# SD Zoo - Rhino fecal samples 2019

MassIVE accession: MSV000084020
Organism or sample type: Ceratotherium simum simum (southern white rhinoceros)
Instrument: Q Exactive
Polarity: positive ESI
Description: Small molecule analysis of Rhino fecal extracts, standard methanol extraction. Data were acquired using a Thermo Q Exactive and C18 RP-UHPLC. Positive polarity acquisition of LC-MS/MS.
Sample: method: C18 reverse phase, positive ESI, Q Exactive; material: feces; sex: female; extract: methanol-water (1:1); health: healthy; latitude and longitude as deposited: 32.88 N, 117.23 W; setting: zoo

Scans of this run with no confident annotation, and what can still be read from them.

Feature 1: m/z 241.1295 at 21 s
[55.0547, 3.4] [70.0654, 4.7](C4H8N+) [84.0807, 3.2] [87.0443, 7.6](C4H7O2+) [101.0599, 5.1](C5H9O2+) [126.0550, 3.2] [139.0498, 3.3] [141.0656, 6.0](C6H9N2O2+) [150.0547, 4.9](C8H8NO2+ loss of C2H9N3O) [150.1027, 10.3](C8H12N3+ loss of C2H5NO3) [152.0706, 12.7](C8H10NO2+ loss of C2H7N3O) [155.0816, 4.2](C7H11N2O2+ loss of C3H6N2O) [164.0700, 3.7] [167.0817, 3.6] [180.9743, 3.2] [194.0805, 11.4] [195.1118, 3.3] [196.1087, 100.0](C9H14N3O2+ loss of CH3NO) [197.1117, 3.5] [198.9853, 16.2] [210.0870, 3.8] [223.1075, 6.4]
Ion formula probably C10H17N4O3+.

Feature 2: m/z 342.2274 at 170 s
[70.0198, 5.4] [84.0810, 8.9](C5H10N+) [124.0750, 6.0](C7H10NO+) [128.8781, 6.3] [185.1692, 7.2] [242.1737, 10.0] [306.2064, 9.1](C18H28NO3+ loss of 2 H2O) [324.2165, 18.0](C18H30NO4+ loss of H2O) [342.2277, 100.0](C18H32NO5+ (precursor))
Ion formula probably C18H32NO5+.
Chance of each structure for C18H31NO5 [M+H]+: OCC1C(O)C(O)C(O)CN1CCCCCCCCc1ccco1, p=0.12; none of these, p=0.88

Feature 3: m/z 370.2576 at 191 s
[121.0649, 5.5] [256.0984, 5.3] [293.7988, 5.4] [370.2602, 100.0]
Ion formula probably C20H36NO5+. A better scan would help confirm this.

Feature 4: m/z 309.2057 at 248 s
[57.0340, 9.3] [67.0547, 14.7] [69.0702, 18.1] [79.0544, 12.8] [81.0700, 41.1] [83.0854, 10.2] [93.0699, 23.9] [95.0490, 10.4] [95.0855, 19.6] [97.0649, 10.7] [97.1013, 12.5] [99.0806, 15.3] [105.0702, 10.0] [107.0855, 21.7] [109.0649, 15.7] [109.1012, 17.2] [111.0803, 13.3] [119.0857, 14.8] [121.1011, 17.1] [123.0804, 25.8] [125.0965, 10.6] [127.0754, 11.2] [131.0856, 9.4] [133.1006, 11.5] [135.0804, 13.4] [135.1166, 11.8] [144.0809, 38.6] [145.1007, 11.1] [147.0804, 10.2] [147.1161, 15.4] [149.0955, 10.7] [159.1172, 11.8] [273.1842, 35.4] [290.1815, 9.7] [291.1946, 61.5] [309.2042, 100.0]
Mass differences fit H2O to 291.1946, 2 H2O to 273.1842. Fragments with one fitting formula: 159.1172 C12H15+, 144.0809 C10H10N+, 135.1166 C10H15+, 135.0804 C9H11O+, 131.0856 C10H11+, 127.0754 C7H11O2+, 125.0965 C8H13O+, 123.0804 C8H11O+, 121.1011 C9H13+, 119.0857 C9H11+, 111.0803 C7H11O+, 109.1012 C8H13+, 109.0649 C7H9O+, 107.0855 C8H11+, 105.0702 C8H9+, 99.0806 C6H11O+, 97.1013 C7H13+, 97.0649 C6H9O+, 95.0855 C7H11+, 95.0490 C6H7O+, 93.0699 C7H9+, 83.0854 C6H11+, 81.0700 C6H9+, 79.0544 C6H7+, 69.0702 C5H9+, 67.0547 C5H7+, 57.0340 C3H5O+. Formula: undetermined. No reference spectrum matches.
